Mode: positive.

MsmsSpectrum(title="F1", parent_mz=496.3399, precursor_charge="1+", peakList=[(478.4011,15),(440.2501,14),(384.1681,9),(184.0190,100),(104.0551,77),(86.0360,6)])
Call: Composition C24H51NO7P+; not identified further. This scan alone may not settle the call. Much of the strong signal is not assigned to this ion. tR 1994 s.

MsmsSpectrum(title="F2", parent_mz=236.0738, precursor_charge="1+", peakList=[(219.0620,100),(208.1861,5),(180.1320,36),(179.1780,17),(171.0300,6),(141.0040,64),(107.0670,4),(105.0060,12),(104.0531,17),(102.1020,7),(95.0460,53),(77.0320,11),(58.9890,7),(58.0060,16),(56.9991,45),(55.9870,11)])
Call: Composition C12H14NO2S+; not identified further. This scan alone may not settle the call. Much of the strong signal is not assigned to this ion. tR 1994 s.

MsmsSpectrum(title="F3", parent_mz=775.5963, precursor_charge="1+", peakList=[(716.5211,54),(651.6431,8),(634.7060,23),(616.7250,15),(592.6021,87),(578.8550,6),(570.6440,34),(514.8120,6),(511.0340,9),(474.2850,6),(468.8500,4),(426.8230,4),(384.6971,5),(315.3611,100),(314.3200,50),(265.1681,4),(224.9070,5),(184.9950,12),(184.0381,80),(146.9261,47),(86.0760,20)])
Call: Best ion formula, uncertain: C42H84N2O8P+. tR 1994 s.

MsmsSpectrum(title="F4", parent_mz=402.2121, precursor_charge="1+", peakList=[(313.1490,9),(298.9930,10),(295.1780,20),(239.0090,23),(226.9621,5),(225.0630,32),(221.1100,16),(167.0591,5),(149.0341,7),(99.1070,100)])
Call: Reads as siloxane background ion. This scan alone may not settle the call. Confidence 0.93. tR 1994 s.

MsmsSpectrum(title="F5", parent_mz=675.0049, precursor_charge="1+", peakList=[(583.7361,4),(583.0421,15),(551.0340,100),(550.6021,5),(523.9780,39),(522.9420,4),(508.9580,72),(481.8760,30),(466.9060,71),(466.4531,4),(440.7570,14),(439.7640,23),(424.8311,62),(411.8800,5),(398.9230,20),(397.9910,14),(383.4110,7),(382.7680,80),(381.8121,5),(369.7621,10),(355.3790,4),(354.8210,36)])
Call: Reads as inorganic or metal-containing ion. Confidence 0.65. tR 1994 s.

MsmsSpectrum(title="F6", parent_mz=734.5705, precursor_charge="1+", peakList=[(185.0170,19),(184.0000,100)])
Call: Composition C40H81NO8P+; not identified further. This scan alone may not settle the call. Confidence 0.94. tR 1994 s.
Peak formulas, by exact mass: 184.0000 C3H7NO6P+

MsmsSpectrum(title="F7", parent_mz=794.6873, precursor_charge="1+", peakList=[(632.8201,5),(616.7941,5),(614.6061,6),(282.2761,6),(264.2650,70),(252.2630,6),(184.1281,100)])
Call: Composition C48H92NO7+; not identified further. Much of the strong signal is not assigned to this ion. tR 1995 s.

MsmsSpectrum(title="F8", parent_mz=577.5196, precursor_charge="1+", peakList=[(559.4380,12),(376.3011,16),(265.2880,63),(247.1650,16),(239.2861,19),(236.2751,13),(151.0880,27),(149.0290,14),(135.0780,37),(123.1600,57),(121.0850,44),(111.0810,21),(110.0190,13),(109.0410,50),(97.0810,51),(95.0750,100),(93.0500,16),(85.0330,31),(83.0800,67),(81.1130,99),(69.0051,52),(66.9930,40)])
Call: Unknown. tR 1995 s.

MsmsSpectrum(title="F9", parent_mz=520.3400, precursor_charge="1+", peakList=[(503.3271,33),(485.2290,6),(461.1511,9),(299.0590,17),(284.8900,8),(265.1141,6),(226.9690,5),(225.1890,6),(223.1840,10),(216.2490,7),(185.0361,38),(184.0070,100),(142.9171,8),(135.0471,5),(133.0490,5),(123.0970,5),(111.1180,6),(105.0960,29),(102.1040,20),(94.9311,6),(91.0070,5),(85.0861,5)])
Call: Best ion formula, uncertain: C26H51NO7P+. Confidence 0.83. tR 1995 s.
Peak formulas, by exact mass: 133.0490 C5H9O4+; 185.0361 C8H10O3P+

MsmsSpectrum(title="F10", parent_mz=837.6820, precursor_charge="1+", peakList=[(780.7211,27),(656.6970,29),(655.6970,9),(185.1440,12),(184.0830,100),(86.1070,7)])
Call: Likely the lipid SM 42:1;O2 (C47H95N2O6P, [M+Na]+). This scan alone may not settle the call. Confidence 0.75. tR 1995 s.
Peak formulas, by exact mass: 184.0830 C8H12N2O3+•

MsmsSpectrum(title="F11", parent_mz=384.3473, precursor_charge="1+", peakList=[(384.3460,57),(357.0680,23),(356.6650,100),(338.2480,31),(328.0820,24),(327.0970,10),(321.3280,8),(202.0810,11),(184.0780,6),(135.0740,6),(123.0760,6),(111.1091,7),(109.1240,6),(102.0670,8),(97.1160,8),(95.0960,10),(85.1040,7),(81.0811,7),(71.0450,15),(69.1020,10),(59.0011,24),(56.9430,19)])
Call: Best ion formula, uncertain: C23H46NO3+. Much of the strong signal is not assigned to this ion. tR 1995 s.

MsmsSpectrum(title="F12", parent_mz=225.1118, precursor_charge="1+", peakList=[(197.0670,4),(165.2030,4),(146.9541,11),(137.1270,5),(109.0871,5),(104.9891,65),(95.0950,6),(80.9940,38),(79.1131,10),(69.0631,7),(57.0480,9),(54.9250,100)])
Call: Composition C12H17O4+; not identified further. This scan alone may not settle the call. Much of the strong signal is not assigned to this ion. tR 1996 s.

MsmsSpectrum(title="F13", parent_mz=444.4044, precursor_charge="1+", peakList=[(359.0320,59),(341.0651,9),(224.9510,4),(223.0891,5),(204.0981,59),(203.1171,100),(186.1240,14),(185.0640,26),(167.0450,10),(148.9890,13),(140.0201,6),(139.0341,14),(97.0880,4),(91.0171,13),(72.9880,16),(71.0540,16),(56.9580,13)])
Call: Composition C26H54NO4+; not identified further. This scan alone may not settle the call. Much of the strong signal is not assigned to this ion. tR 1996 s.

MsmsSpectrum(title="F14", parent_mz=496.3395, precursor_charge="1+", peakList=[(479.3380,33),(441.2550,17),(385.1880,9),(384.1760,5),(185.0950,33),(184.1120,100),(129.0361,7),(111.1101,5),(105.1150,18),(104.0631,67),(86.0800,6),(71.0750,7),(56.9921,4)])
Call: Best ion formula, uncertain: C24H51NO7P+. Confidence 0.54. tR 1996 s.
Peak formulas, by exact mass: 184.1120 C13H14N+; 185.0950 C13H13O+

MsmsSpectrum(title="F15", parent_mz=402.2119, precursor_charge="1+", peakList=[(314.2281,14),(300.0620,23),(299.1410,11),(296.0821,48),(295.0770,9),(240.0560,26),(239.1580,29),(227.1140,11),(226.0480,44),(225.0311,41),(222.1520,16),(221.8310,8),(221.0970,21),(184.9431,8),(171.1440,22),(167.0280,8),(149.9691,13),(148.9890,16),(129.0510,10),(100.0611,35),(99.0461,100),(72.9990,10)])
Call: Reads as siloxane background ion. This scan alone may not settle the call. Confidence 0.93. tR 1996 s.

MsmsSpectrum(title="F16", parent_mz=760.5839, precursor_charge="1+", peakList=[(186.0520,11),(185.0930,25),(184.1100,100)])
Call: Likely the lipid PC 34:1 (C42H82NO8P, [M+H]+). Confidence 0.72. tR 1997 s.
Peak formulas, by exact mass: 184.1100 C6H19NO3P+; 185.0930 C6H18O4P+; 186.0520 C4H13NO5P+

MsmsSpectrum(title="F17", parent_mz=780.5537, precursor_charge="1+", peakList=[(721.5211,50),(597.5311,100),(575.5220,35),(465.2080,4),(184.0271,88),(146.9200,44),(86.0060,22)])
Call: Likely the lipid PC 34:2 (C42H80NO8P, [M+Na]+). This ion alone may not settle the call. Confidence 0.75. tR 1997 s.

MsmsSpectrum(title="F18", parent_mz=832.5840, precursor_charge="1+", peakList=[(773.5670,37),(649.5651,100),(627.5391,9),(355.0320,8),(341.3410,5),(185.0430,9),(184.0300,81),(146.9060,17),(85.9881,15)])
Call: Ion C48H83NO8P+, likely [M+H]+ of C48H82NO8P; structure open. Class: Glycerophospholipids. This scan alone may not settle the call. Confidence 0.86. tR 1997 s.
Peak formulas, by exact mass: 185.0430 C8H9O5+; 341.3410 C22H45O2+; 649.5651 C41H78O3P+ (loss of C7H5NO5); 773.5670 C46H80NO6P+•

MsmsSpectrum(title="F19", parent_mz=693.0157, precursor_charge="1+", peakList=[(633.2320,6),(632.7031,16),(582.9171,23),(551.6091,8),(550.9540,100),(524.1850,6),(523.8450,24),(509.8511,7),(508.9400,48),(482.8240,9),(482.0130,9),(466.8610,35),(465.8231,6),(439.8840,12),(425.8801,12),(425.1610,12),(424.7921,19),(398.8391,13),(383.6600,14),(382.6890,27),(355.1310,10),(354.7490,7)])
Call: Reads as inorganic or metal-containing ion. Confidence 0.65. tR 1997 s.

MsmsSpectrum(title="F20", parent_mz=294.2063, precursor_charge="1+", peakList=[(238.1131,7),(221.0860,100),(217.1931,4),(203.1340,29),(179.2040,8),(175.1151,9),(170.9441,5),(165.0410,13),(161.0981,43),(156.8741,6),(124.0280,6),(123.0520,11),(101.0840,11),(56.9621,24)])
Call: Best ion formula, uncertain: C17H28NO3+. Much of the strong signal is not assigned to this ion. tR 1997 s.

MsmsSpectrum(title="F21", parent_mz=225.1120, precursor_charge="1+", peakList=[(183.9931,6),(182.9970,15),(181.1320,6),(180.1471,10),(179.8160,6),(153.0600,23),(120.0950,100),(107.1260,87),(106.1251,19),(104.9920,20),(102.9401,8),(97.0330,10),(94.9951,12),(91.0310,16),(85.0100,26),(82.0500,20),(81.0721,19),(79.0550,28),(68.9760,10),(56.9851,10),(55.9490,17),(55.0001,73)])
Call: Composition C12H17O4+; not identified further. This scan alone may not settle the call. Much of the strong signal is not assigned to this ion. tR 1997 s.

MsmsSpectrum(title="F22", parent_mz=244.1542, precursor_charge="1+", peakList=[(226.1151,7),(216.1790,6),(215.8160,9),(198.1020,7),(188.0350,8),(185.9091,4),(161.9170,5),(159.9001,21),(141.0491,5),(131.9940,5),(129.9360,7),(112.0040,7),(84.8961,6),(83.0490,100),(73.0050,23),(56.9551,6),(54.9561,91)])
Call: Best ion formula, uncertain: C12H22NO4+. Much of the strong signal is not assigned to this ion. tR 1997 s.

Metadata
Organism: Homo sapiens
Mass spectrometer: Orbitrap Eclipse
Sample: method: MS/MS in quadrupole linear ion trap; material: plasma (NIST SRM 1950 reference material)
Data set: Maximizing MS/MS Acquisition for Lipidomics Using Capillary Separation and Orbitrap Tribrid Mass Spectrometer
